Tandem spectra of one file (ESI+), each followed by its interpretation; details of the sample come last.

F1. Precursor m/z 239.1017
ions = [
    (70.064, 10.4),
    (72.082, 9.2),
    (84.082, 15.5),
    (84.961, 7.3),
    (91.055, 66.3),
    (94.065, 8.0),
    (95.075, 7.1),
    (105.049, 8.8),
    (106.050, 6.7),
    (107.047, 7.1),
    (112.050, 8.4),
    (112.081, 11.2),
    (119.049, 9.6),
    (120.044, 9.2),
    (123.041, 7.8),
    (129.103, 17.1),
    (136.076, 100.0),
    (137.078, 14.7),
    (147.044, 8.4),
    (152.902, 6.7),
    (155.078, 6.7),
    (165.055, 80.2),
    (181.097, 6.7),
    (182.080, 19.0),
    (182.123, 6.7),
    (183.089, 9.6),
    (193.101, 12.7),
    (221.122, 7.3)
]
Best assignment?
Tentatively Gly-Tyr, NCC(=O)NC(Cc1ccc(O)cc1)C(=O)O or a related isomer (C11H14N2O4, [M+H]+). Class: Carboxylic acids and derivatives. It comes off at 3.1 min.
Structure candidates for C11H14N2O4 [M+H]+, most likely first: Gly-Tyr, NCC(=O)NC(Cc1ccc(O)cc1)C(=O)O (0.57) | none of these (0.43)

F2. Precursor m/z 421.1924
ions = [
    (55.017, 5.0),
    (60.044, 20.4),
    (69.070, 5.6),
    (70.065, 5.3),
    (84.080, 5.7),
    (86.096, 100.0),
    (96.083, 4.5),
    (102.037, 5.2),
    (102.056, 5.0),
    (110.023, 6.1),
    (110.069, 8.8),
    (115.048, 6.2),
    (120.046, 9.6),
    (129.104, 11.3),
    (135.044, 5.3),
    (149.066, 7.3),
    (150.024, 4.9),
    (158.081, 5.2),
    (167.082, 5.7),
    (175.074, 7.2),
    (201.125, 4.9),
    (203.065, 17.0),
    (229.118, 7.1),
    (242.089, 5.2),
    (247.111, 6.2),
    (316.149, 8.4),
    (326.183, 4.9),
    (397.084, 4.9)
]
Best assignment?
C16H29N4O9+; most likely C16H28N4O9 as [M+H]+. No structure assigned. This scan alone may not settle the call. It comes off at 3.1 min.

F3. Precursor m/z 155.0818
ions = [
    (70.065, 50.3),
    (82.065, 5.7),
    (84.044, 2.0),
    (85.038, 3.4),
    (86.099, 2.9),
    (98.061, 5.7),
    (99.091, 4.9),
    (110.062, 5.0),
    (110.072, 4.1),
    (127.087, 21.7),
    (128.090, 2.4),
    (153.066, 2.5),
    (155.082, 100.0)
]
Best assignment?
[M+H]+ of C7H10N2O2; probably Cyclo-prolylglycine, O=C1NCC(=O)N2CCCC12 or a near isomer. Class: Carboxylic acids and derivatives. It comes off at 3.1 min.
Structure candidates for C7H10N2O2 [M+H]+, most likely first: Cyclo-prolylglycine, O=C1NCC(=O)N2CCCC12 (0.87) | none of these (0.13)

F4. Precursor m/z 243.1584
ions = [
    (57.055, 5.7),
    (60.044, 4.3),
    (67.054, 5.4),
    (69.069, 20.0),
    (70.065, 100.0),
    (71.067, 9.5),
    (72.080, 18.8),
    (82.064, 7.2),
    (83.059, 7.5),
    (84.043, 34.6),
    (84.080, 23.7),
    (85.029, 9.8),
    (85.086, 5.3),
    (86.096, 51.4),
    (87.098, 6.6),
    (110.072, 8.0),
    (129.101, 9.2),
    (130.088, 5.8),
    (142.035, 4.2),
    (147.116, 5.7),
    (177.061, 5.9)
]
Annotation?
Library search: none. Formula: undetermined. Fragments with one fitting formula: 86.096 C5H12N+, 85.029 C4H5O2+, 82.064 C5H8N+, 70.065 C4H8N+, 67.054 C5H7+. Commonly read as 86.096 (leucine or isoleucine immonium), 70.065 (proline immonium), though other structures fit. It comes off at 3.2 min.

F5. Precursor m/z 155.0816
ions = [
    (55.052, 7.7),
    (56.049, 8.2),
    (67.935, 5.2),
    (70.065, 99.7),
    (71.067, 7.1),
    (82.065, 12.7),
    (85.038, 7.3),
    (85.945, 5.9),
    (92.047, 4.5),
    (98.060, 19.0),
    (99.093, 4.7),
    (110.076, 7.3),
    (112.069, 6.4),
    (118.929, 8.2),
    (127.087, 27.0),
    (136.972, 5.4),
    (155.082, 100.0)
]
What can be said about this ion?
[M+H]+ of C7H10N2O2; probably Cyclo-prolylglycine, O=C1NCC(=O)N2CCCC12 or a near isomer. Class: Carboxylic acids and derivatives. This scan alone may not settle the call. It comes off at 3.2 min.
Structure candidates for C7H10N2O2 [M+H]+, most likely first: Cyclo-prolylglycine, O=C1NCC(=O)N2CCCC12 (0.80) | none of these (0.20)

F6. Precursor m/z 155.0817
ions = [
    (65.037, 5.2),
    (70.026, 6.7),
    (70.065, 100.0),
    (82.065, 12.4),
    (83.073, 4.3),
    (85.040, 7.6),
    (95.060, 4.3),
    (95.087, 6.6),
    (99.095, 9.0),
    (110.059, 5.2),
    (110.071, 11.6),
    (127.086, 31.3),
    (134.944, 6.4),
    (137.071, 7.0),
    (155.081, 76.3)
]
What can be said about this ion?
[M+H]+ of C7H10N2O2; probably Cyclo-prolylglycine, O=C1NCC(=O)N2CCCC12 or a near isomer. Class: Carboxylic acids and derivatives. It comes off at 3.2 min.
Structure candidates for C7H10N2O2 [M+H]+, most likely first: Cyclo-prolylglycine, O=C1NCC(=O)N2CCCC12 (0.83) | none of these (0.17)

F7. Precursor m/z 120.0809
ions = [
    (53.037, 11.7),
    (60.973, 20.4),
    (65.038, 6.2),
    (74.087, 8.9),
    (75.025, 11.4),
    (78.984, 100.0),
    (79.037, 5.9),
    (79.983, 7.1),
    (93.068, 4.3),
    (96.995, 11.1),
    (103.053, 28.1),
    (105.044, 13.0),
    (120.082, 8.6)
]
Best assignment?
Ion formula C8H10N+; adduct and structure open. This scan alone may not settle the call. Much of the strong signal is not assigned to this ion. It comes off at 3.2 min.

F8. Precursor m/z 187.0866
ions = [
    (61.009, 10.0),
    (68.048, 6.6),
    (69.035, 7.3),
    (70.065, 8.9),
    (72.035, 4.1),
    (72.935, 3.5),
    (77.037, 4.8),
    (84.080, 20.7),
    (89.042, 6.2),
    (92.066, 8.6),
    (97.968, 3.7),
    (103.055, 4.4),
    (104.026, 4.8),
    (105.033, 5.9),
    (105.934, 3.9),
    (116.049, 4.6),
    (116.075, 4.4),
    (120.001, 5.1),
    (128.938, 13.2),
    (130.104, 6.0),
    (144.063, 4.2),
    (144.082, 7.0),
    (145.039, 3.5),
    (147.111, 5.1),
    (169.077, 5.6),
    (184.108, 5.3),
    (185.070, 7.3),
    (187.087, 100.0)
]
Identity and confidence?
C11H11N2O+; most likely C11H10N2O as [M+H]+. No structure assigned. It comes off at 3.2 min.

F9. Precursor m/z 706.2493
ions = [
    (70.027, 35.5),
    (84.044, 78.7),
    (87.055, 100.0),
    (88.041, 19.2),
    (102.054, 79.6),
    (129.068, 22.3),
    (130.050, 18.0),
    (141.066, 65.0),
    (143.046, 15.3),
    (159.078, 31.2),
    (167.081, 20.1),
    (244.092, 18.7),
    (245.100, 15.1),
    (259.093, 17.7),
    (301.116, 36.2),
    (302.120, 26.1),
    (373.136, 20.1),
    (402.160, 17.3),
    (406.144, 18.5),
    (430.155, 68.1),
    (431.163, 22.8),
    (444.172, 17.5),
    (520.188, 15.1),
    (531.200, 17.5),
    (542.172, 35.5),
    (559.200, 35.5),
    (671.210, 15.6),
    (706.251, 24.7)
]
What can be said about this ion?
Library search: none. Formula: undetermined. Fragments with one fitting formula: 141.066 C6H9N2O2+, 130.050 C5H8NO3+, 87.055 C3H7N2O+, 84.044 C4H6NO+. Commonly read as 84.044 (glutamate or glutamine fragment), though other structures fit. It comes off at 3.2 min.

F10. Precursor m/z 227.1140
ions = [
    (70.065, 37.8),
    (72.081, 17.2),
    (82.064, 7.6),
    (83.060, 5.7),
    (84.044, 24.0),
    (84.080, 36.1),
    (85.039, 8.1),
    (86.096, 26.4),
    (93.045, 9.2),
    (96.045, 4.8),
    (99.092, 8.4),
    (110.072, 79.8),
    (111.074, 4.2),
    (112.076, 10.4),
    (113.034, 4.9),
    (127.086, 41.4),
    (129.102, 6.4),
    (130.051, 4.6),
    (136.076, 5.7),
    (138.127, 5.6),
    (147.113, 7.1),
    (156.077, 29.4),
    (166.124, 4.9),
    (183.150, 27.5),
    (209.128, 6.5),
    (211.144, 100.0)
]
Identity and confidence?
C9H15N4O3+; most likely C9H14N4O3 as [M+H]+. No structure assigned. Class: Carboxylic acids and derivatives. It comes off at 3.2 min.

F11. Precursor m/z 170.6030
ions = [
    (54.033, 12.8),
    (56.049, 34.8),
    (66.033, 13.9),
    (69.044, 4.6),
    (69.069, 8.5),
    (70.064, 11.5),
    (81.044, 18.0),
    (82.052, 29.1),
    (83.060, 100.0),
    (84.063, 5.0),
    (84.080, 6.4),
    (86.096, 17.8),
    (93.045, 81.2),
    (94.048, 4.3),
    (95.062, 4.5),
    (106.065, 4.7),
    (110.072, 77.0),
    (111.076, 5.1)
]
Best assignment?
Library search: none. Formula: undetermined. It comes off at 3.2 min.

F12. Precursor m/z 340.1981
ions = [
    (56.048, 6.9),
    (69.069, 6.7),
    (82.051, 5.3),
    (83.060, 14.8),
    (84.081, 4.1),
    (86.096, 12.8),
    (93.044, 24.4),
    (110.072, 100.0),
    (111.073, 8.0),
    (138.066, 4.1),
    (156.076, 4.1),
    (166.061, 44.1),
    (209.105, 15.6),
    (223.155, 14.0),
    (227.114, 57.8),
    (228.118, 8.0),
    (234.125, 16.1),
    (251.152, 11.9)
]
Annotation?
Tentatively CCC(C)C(N)C(=O)NC(Cc1cnc[nH]1)C(=O)NC(C)C(=O)O or a related isomer (C15H25N5O4, [M+H]+). Class: Polypeptides. It comes off at 3.2 min.
Structure candidates for C15H25N5O4 [M+H]+, most likely first: CCC(C)C(N)C(=O)NC(Cc1cnc[nH]1)C(=O)NC(C)C(=O)O (0.46) | CC(C)CC(N)C(=O)NC(Cc1cnc[nH]1)C(=O)NC(C)C(=O)O (0.04) | none of these (0.50)

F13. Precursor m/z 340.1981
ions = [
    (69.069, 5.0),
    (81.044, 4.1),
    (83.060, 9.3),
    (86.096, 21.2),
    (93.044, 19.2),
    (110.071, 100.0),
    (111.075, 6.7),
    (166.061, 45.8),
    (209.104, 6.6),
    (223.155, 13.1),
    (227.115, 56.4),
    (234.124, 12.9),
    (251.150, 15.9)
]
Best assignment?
Tentatively CCC(C)C(N)C(=O)NC(Cc1cnc[nH]1)C(=O)NC(C)C(=O)O or a related isomer (C15H25N5O4, [M+H]+). Class: Polypeptides. It comes off at 3.2 min.
Structure candidates for C15H25N5O4 [M+H]+, most likely first: CCC(C)C(N)C(=O)NC(Cc1cnc[nH]1)C(=O)NC(C)C(=O)O (0.46) | CC(C)CC(N)C(=O)NC(Cc1cnc[nH]1)C(=O)NC(C)C(=O)O (0.04) | none of these (0.50)

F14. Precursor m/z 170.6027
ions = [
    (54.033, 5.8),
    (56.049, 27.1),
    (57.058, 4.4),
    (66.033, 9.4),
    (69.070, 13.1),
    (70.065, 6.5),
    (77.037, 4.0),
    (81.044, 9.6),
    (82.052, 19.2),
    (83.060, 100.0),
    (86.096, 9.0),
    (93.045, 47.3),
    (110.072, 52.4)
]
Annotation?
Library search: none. Formula: undetermined. It comes off at 3.2 min.

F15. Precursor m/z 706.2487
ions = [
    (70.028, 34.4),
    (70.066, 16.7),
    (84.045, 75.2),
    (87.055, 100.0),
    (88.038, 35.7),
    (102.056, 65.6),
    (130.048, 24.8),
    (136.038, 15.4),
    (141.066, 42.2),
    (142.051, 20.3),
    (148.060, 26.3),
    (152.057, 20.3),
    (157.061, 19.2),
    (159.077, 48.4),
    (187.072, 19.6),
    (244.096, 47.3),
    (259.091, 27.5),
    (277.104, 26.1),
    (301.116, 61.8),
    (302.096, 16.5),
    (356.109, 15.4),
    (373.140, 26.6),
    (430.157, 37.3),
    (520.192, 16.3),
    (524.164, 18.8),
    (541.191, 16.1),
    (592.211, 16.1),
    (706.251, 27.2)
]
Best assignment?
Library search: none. Formula: undetermined. Fragments with one fitting formula: 159.077 C6H11N2O3+, 141.066 C6H9N2O2+, 87.055 C3H7N2O+, 84.045 C4H6NO+, 70.028 C3H4NO+. Commonly read as 84.045 (glutamate or glutamine fragment), though other structures fit. It comes off at 3.2 min.

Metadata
Source: Pseudomonas aeruginosa
Acquired on: timsTOF Pro
Strain: isolate ESP067
Extract: methanol
Method: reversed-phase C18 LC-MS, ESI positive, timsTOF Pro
Time: grown to OD600 about 2
Material: bacterial cell pellet
Medium: LB medium
Data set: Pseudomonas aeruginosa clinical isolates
Tags: Pseudomonas aeruginosa
